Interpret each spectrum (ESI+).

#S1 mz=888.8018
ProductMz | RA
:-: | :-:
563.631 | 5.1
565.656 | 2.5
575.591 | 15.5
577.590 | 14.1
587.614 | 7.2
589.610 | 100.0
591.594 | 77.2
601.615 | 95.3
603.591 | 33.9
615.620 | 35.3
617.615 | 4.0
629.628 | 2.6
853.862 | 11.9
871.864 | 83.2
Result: Ion formula probably C56H106NO6+. This scan alone may not settle the call. Eluted at 28.1 min.

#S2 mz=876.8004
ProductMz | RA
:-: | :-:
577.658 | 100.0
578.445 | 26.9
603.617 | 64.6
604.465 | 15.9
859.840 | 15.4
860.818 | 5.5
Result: Composition C55H106NO6+; not identified further. This scan alone may not settle the call. Eluted at 28.1 min.

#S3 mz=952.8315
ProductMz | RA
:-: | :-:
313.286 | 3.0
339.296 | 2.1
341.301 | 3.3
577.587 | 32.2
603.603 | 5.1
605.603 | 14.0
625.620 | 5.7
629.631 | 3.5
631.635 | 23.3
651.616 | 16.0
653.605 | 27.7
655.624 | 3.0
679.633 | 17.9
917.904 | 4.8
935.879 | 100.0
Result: Ion formula probably C61H110NO6+. This scan alone may not settle the call. Eluted at 28.1 min.

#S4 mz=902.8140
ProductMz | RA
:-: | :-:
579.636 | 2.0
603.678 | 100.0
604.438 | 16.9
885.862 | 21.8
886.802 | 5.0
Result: Ion formula probably C57H108NO6+. This scan alone may not settle the call. Eluted at 28.1 min.

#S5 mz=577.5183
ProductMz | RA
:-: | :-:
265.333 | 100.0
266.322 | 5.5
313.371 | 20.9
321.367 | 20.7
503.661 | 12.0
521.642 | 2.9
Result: Composition C37H69O4+; not identified further. This scan alone may not settle the call. Eluted at 28.1 min.

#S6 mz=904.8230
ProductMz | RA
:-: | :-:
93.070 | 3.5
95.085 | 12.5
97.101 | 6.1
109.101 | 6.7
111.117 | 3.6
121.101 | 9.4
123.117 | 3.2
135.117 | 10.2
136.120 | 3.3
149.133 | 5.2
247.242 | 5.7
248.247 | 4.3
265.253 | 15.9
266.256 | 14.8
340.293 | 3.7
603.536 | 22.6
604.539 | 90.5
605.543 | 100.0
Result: Composition C57H108NO6+; not identified further. The selected precursor is its M+2 isotope peak. Eluted at 28.2 min.

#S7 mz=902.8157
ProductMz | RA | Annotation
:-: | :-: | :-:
575.566 | 3.4 | 
577.584 | 5.9 | 
601.709 | 30.2 | 
603.607 | 100.0 | C41H79O2+
605.578 | 20.5 | 
629.613 | 13.3 | C42H79NO2+•
867.892 | 3.3 | 
885.884 | 32.6 | 
Result: Ion formula probably C57H108NO6+. Eluted at 28.3 min.

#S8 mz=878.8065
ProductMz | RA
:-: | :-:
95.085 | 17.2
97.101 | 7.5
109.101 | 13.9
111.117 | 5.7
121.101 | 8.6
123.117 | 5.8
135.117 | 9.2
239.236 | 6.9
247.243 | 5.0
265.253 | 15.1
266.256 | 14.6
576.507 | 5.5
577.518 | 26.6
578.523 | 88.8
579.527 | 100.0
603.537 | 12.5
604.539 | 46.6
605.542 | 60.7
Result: Ion formula probably C55H106NO6+. The selected precursor is its M+2 isotope peak. Eluted at 28.3 min.

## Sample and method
Organism: Homo sapiens
Mass spectrometer: LTQ Velos ETD
Material: blood plasma
Clinical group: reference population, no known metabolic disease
Method: LC-MS/MS lipidomics positive mode
Project: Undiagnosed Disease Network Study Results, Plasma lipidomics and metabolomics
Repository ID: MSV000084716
